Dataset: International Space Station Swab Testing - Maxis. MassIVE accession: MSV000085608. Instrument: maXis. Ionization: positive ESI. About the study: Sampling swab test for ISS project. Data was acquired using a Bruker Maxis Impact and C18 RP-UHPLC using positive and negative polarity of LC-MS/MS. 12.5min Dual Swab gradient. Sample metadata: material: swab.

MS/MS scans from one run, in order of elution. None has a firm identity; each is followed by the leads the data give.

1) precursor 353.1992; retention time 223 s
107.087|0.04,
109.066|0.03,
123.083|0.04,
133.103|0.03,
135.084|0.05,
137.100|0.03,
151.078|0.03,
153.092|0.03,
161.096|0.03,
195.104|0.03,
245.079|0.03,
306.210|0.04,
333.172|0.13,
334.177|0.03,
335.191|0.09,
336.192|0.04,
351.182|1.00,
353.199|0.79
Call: Candidate ion formulas, none certain: C16H33O6S+ (73% of fragment height).

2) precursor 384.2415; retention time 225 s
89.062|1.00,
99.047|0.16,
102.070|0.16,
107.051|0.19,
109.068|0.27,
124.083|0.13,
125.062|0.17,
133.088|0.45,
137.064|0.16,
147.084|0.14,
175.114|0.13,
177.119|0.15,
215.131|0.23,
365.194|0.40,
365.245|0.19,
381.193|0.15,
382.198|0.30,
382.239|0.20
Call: By mass alone: 125.062 C7H9O2+.

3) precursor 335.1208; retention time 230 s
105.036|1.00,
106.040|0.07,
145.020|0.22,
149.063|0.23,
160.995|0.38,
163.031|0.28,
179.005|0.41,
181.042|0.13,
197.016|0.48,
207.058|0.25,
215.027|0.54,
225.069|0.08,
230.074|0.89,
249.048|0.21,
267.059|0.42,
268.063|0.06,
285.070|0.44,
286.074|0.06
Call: Reads as metal adduct ion.

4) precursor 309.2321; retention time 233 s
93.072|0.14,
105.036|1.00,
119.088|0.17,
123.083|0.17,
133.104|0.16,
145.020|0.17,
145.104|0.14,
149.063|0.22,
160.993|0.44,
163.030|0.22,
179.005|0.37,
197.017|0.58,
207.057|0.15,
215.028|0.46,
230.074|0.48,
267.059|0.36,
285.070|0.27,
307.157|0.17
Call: By mass alone: 93.072 C7H9+.

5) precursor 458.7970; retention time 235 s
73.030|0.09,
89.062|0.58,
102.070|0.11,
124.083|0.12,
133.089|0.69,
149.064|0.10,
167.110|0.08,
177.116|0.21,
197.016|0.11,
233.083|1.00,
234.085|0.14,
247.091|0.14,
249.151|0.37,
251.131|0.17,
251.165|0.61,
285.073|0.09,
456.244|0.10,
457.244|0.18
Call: By mass alone: 73.030 C3H5O2+.

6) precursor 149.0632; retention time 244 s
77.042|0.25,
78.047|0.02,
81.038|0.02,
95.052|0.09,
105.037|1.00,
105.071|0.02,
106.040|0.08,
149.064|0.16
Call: Candidate ion formulas, none certain: C6H13O2S+ (52% of fragment height).

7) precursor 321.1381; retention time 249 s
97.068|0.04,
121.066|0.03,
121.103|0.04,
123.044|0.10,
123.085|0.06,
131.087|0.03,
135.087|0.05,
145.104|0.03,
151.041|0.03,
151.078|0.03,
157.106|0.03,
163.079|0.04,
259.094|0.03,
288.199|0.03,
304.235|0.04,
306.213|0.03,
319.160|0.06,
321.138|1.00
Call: Losses from the precursor: C6H8O6 to 145.104. By mass alone: 121.103 C9H13+.

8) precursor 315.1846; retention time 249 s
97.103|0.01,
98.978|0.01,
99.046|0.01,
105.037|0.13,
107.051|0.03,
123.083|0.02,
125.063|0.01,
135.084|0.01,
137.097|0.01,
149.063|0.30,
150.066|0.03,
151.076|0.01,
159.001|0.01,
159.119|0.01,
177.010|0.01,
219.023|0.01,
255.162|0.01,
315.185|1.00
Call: Candidate ion formulas, none certain: C14H27N4O2S+ (76% of fragment height).

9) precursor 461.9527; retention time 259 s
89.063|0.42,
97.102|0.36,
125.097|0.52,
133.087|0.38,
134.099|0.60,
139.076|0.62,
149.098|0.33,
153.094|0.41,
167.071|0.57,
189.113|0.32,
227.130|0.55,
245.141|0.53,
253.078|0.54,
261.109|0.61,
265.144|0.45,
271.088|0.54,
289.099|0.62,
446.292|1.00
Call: By mass alone: 97.102 C7H13+.

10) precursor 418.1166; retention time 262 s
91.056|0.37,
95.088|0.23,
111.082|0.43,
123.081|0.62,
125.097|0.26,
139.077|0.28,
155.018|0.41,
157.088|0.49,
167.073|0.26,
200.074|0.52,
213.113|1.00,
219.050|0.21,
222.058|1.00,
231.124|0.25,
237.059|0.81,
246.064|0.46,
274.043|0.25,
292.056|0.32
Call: Candidate ion formulas, none certain: C17H24NO9S+ (96% of fragment height). By mass alone: 95.088 C7H11+.

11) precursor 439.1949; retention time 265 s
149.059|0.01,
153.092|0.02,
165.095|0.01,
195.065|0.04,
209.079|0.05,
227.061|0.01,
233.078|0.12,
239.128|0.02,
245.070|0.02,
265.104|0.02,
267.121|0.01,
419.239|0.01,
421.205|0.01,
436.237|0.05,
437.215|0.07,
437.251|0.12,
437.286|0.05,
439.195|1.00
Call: No confident match or formula.

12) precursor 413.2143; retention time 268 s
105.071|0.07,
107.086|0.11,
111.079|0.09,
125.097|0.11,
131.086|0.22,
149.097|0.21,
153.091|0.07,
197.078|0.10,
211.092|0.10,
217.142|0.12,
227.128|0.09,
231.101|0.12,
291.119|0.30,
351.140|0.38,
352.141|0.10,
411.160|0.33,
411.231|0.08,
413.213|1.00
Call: Tentative composition C19H34NaO8+.
Annotated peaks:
  m/z 413.213 precursor
  m/z 217.142 C11H21O4+ (C8H13NaO4 lost)
  m/z 211.092 C9H16NaO4+
  m/z 197.078 C8H14NaO4+
  m/z 153.091 C9H13O2+
  m/z 149.097 C10H13O+
  m/z 131.086 C10H11+
  m/z 125.097 C8H13O+
  m/z 107.086 C8H11+
  m/z 105.071 C8H9+

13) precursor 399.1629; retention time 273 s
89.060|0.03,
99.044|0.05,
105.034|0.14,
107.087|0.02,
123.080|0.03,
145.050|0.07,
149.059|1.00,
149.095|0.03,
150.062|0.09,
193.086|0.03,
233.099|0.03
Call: Likely formula C19H26O9 ([M+H]+, ion C19H27O9+). Class: Benzene and substituted derivatives.
Annotated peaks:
  m/z 149.059 C9H9O2+
  m/z 145.050 C6H9O4+
  m/z 105.034 C7H5O+
  m/z 99.044 C5H7O2+
Possible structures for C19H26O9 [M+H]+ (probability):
  O=C(O)CCC(=O)OCCOCCOCCOCCOC(=O)c1ccccc1 (in silico): 20%
  other: 80%

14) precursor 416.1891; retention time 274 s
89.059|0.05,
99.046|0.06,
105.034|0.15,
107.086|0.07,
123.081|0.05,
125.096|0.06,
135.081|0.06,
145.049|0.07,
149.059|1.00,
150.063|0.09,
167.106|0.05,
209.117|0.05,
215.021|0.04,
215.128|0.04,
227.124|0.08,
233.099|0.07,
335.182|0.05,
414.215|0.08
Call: Likely formula C19H26O9 ([M+NH4]+, ion C19H30NO9+). Class: Benzene and substituted derivatives. A better scan would help confirm this.
Annotated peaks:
  m/z 215.128 C11H19O4+
  m/z 215.021 C8H7O7+
  m/z 209.117 C12H17O3+
  m/z 167.106 C10H15O2+
  m/z 149.059 C9H9O2+
  m/z 145.049 C6H9O4+
  m/z 135.081 C9H11O+
  m/z 125.096 C8H13O+
  m/z 123.081 C8H11O+
  m/z 107.086 C8H11+
  m/z 105.034 C7H5O+
  m/z 99.046 C5H7O2+
  m/z 89.059 C4H9O2+
Possible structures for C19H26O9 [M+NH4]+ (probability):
  O=C(O)CCC(=O)OCCOCCOCCOCCOC(=O)c1ccccc1 (in silico): 17%
  other: 83%

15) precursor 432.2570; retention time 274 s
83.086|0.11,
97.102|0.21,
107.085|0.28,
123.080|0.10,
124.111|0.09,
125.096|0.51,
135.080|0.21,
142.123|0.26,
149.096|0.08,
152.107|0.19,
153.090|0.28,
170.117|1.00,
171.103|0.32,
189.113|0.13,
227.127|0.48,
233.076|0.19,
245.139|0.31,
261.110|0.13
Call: Likely formula C21H37NO8 ([M+H]+, ion C21H38NO8+).
Annotated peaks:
  m/z 245.139 C12H21O5+ (C9H17NO3 lost)
  m/z 227.127 C12H19O4+
  m/z 189.113 C9H17O4+
  m/z 171.103 C9H15O3+
  m/z 170.117 C9H16NO2+
  m/z 153.090 C9H13O2+
  m/z 152.107 C9H14NO+
  m/z 149.096 C10H13O+
  m/z 142.123 C8H16NO+
  m/z 135.080 C9H11O+
  m/z 125.096 C8H13O+
  m/z 124.111 C8H14N+
  m/z 123.080 C8H11O+
  m/z 107.085 C8H11+
  m/z 97.102 C7H13+
  m/z 83.086 C6H11+
